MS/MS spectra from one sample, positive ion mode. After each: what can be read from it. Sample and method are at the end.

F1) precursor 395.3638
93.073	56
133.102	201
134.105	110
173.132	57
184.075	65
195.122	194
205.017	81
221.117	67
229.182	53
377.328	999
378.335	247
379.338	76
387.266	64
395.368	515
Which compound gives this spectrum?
Best ion formula, uncertain: C29H47+. A better scan would help confirm this. Much of the strong signal is not assigned to this ion. Elutes at 7.1 min.

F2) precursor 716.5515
87.045	20	C4H7O2+
89.059	55	C4H9O2+
133.085	103	C6H13O3+
134.091	20
177.112	135	C8H17O4+
195.211	20	C14H27+
197.222	31
221.140	30	C10H21O5+
285.287	36
418.228	22	C16H36NO11+
699.518	111
700.517	29	C35H74NO12+ (CH4 lost)
713.444	20
716.549	999	C36H78NO12+ precursor
Identity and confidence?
Best ion formula, uncertain: C36H78NO12+. Elutes at 7.3 min.

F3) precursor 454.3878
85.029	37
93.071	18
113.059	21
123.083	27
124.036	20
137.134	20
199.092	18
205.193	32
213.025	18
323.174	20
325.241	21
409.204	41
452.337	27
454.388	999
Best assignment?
Best ion formula, uncertain: C27H52NO4+. A better scan would help confirm this. Elutes at 7.1 min.

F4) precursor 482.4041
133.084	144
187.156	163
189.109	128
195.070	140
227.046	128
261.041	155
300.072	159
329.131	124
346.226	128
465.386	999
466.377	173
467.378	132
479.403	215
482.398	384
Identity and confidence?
The ion is C25H56NO7+. A better scan would help confirm this. Much of the strong signal is not assigned to this ion. Elutes at 7.1 min.

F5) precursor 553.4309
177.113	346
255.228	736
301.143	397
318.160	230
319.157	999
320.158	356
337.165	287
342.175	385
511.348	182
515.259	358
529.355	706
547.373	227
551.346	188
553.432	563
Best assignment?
The ion is C29H61O9+. A better scan would help confirm this. Much of the strong signal is not assigned to this ion. Elutes at 7.0 min.

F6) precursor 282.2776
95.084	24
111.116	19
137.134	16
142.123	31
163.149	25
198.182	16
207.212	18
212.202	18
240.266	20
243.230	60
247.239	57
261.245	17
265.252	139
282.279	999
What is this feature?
The ion is C18H36NO+. A better scan would help confirm this. Elutes at 7.3 min.

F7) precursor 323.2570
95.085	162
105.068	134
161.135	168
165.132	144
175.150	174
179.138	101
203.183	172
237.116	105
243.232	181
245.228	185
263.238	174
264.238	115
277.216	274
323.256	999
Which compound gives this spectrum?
The ion is C20H35O3+. Elutes at 7.4 min.

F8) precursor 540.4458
89.060	65
117.092	26	C6H13O2+
133.086	157
177.111	116
221.136	25
285.280	42	C18H37O2+
327.201	67	C14H31O8+
329.302	30
459.284	46
479.397	28	C26H55O7+ (C2H7NO lost)
523.420	626	C28H59O8+ (NH3 lost)
524.422	260
525.425	51
540.445	999	C28H62NO8+ precursor
Identity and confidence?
[M+NH4]+ of C28H58O8; a weak lead is CCCCCCCCCCCCCCOCCOCCOCCOCCOCCOCCOCCO or something close to it. Elutes at 7.4 min.
Candidates for C28H58O8 [M+NH4]+, with the chance of each: CCCCCCCCCCCCCCOCCOCCOCCOCCOCCOCCOCCO: 62% | not listed: 38%

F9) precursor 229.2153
85.098	17
89.059	42
95.088	12
103.075	81	C5H11O2+
111.078	12
111.117	10	C8H15+
115.074	11	C6H11O2+
117.092	19	C6H13O2+
145.124	10
153.125	12
159.137	15	C9H19O2+ (C5H10 lost)
187.169	11	C11H23O2+ (C3H6 lost)
227.197	10
229.214	999	C14H29O2+ precursor
Best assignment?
Likely the lipid FA 14:0 (C14H28O2, [M+H]+). Elutes at 7.0 min.

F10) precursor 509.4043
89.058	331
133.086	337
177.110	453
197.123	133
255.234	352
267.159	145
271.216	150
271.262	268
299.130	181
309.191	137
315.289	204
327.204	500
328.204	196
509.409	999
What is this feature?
Best ion formula, uncertain: C27H57O8+. Elutes at 7.1 min.

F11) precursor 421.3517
89.059	233
133.086	502
171.100	57	C9H15O3+
177.111	303
195.127	114
221.143	62
239.147	647	C10H23O6+
240.147	98
255.225	79
271.263	210	C17H35O2+
315.287	111	C19H39O3+
339.289	85	C21H39O3+ (C2H10O3 lost)
377.320	70
421.350	999	C23H49O6+ precursor
What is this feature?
Likely formula C23H48O6 ([M+H]+, ion C23H49O6+). Class: Organooxygen compounds. Elutes at 7.1 min.

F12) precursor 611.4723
133.085	310	C6H13O3+
177.112	314	C8H17O4+
178.116	70
197.225	125	C14H29+
221.137	202	C10H21O5+
265.166	125	C12H25O6+
284.174	112
285.280	145	C18H37O2+
309.196	92
329.302	234
345.239	75
353.213	98
415.252	297	C18H39O10+
611.474	999	C32H67O10+ precursor
Which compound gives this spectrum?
[M+H]+ of C32H66O10; a weak lead is CCCCCCCCCCCCCCOCCOCCOCCOCCOCCOCCOCCOCCOCCO or something close to it. Class: Organooxygen compounds. Elutes at 7.3 min.
Candidates for C32H66O10 [M+H]+, with the chance of each: CCCCCCCCCCCCCCOCCOCCOCCOCCOCCOCCOCCOCCOCCO: 66% | not listed: 34%

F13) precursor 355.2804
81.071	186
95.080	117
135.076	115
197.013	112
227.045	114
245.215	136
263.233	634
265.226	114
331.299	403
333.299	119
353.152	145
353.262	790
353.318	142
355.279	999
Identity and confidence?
Formula: undetermined. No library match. Elutes at 7.1 min.

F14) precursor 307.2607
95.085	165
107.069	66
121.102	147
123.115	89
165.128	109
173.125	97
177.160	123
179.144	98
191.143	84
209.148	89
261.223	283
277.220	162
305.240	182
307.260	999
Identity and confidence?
The ion is C20H35O2+. A better scan would help confirm this. Elutes at 7.1 min.

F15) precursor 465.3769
89.060	231
113.132	65	C8H17+
133.085	540
177.110	204
178.114	67
183.210	66	C13H27+
195.128	77
255.228	188
271.262	231	C17H35O2+
283.172	497	C12H27O7+
300.065	65
315.292	102
449.337	84
465.377	999	C25H53O7+ precursor
What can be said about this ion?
Best ion formula, uncertain: C25H53O7+. A better scan would help confirm this. Elutes at 7.1 min.
Candidates for C25H52O7 [M+H]+, with the chance of each: CCCCCCCCCCCCCOCCOCCOCCOCCOCCOCCO: 27% | CC(C)CCCCCCCCCCOCCOCCOCCOCCOCCOCCO: 5% | CCCCCCCCC(CCCC)OCCOCCOCCOCCOCCOCCO: 5% | CCCCCCCC(CCCCC)OCCOCCOCCOCCOCCOCCO: 4% | CCCCCCCOCCOCCOCCOCCOCCOCCOCCCCCC: 3% | not listed: 56%

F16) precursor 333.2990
89.058	242
107.070	112	C4H11O3+
111.110	114
133.086	999
151.097	924	C6H15O4+
165.002	128
171.116	163
211.209	126
240.263	191
243.076	98
247.031	126
275.096	116
292.299	114
333.298	890	C19H41O4+ precursor
Annotation?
[M+H]+ of C19H40O4; a weak lead is 2-[2-(2-tridecoxyethoxy)ethoxy]ethanol, CCCCCCCCCCCCCOCCOCCOCCO or something close to it. Class: Organooxygen compounds. Elutes at 7.1 min.
Candidates for C19H40O4 [M+H]+, with the chance of each: 2-[2-(2-tridecoxyethoxy)ethoxy]ethanol, CCCCCCCCCCCCCOCCOCCOCCO: 60% | 2-[2-(2-tridecan-6-yloxyethoxy)ethoxy]ethanol, CCCCCCCC(CCCCC)OCCOCCOCCO: 5% | not listed: 35%

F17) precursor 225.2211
81.068	90
95.085	40	C7H11+
97.100	251	C7H13+
109.100	179	C8H13+
111.118	999	C8H15+
113.961	144
151.134	156
167.114	231
200.980	309
207.215	240
225.222	320	C15H29O+ precursor
Which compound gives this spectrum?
Likely formula C15H28O ([M+H]+, ion C15H29O+). Elutes at 7.3 min.
Candidates for C15H28O [M+H]+, with the chance of each: 3S,7,11-Trimethyl-6E,10-dodecadien-1-ol, CC(C)=CCCC(C)=CCCC(C)CCO: 11% | CC1CCC2C(C)(C)CCCC2(C)C1CO: 5% | not listed: 84%

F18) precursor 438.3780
121.060	53
133.085	176
177.112	180
183.122	55
195.123	59	C8H19O5+
239.147	189	C10H23O6+
271.264	80
315.287	54
377.324	54	C21H45O5+ (C2H7NO lost)
419.288	59
421.351	999	C23H49O6+ (NH3 lost)
422.347	99	C22H48NO6+ (CH4 lost)
423.359	126
436.304	53
What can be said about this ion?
Best ion formula, uncertain: C23H52NO6+. Another ion of the same compound would help confirm this. Elutes at 7.1 min.

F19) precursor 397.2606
97.100	52	C7H13+
107.070	999	C4H11O3+
133.087	87	C6H13O3+
165.176	57
177.112	71	C8H17O4+
187.023	134
222.113	50
301.289	59
311.287	102
317.307	174
318.302	50
333.248	56	C18H37O3S+ (CH2O2 + H2O lost)
395.229	53
395.313	51
Which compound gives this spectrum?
Best ion formula, uncertain: C19H41O6S+. Elutes at 7.2 min.
Candidates for C19H40O6S [M+H]+, with the chance of each: CCCCCCCCCCCC(CCS(=O)(=O)O)COCCOCCO: 19% | CCCCCCC(CCCC)COCCOCCOCCCS(=O)(=O)O: 15% | not listed: 66%

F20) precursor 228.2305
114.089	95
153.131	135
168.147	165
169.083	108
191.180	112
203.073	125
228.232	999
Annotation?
Best ion formula, uncertain: C14H30NO+. A better scan would help confirm this. Elutes at 7.3 min.

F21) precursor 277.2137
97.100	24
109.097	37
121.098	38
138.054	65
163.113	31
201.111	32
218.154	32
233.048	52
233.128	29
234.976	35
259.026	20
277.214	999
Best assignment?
Best ion formula, uncertain: C18H29O2+. A better scan would help confirm this. Elutes at 7.2 min.

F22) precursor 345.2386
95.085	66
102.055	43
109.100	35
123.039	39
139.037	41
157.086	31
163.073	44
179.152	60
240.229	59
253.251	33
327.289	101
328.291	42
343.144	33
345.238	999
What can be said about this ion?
The ion is C20H34NaO3+. Another ion of the same compound would help confirm this. Elutes at 7.4 min.

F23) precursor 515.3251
89.056	59
133.087	66
177.113	139	C8H17O4+
239.148	243
240.153	87
325.279	60
359.201	60
397.266	63
435.366	999	C24H51O6+ (SO3 lost)
436.373	214
455.308	65
499.239	70
513.360	382
515.320	102	C24H51O9S+ precursor
What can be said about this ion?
[M+H]+ of C24H50O9S; a weak lead is CCCCCCCCCCCCCCOCCOCCOCCOCCOCCOS(=O)(=O)O or something close to it. Class: Organic sulfuric acids and derivatives. A better scan would help confirm this. Elutes at 7.1 min.
Candidates for C24H50O9S [M+H]+, with the chance of each: CCCCCCCCCCCCCCOCCOCCOCCOCCOCCOS(=O)(=O)O: 54% | not listed: 46%

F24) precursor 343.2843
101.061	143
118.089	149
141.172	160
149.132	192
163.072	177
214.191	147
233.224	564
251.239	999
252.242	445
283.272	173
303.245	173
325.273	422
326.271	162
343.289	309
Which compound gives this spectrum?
Likely formula C20H38O4 ([M+H]+, ion C20H39O4+). Much of the strong signal is not assigned to this ion. Elutes at 7.1 min.

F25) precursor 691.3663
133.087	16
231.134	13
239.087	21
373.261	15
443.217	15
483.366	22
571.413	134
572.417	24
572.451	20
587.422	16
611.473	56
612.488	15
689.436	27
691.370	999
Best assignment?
Best ion formula, uncertain: C35H56NaO12+. A better scan would help confirm this. Elutes at 7.2 min.

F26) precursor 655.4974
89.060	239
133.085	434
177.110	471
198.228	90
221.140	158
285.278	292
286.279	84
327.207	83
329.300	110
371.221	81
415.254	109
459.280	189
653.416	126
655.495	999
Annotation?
Likely formula C34H70O11 ([M+H]+, ion C34H71O11+). Elutes at 7.3 min.

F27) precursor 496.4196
89.058	61
133.084	120
177.113	169
195.127	28
197.228	62
283.174	90	C12H27O7+
285.278	64
329.294	42
415.251	122
416.252	54
479.395	999	C26H55O7+ (NH3 lost)
480.397	322
481.407	58
496.420	669	C26H58NO7+ precursor
Identity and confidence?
[M+NH4]+ of C26H54O7; a weak lead is 3,6,9,12,15,18-Hexaoxadotriacontan-1-ol, CCCCCCCCCCCCCCOCCOCCOCCOCCOCCOCCO or something close to it. Class: Organooxygen compounds. Elutes at 7.4 min.
Candidates for C26H54O7 [M+NH4]+, with the chance of each: 3,6,9,12,15,18-Hexaoxadotriacontan-1-ol, CCCCCCCCCCCCCCOCCOCCOCCOCCOCCOCCO: 64% | not listed: 36%

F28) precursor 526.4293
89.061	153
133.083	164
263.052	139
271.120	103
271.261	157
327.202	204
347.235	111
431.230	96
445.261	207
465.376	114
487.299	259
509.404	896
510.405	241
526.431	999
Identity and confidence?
Best ion formula, uncertain: C27H60NO8+. A better scan would help confirm this. Elutes at 7.1 min.

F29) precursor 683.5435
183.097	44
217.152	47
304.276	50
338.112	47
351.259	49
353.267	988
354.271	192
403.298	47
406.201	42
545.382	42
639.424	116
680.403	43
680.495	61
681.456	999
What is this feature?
Best ion formula, uncertain: C38H76NaO8+. Another ion of the same compound would help confirm this. Elutes at 7.3 min.

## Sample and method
Source: Homo sapiens
Mass spectrometer: maXis
Preparation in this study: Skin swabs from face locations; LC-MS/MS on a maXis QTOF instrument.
Sample: time: end of washout, week 4; material: facial skin swab; treatment: no cleanser (washout, water only)
Dataset: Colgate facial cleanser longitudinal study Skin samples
Tags: Facial cleanser, skin, temporal
MassIVE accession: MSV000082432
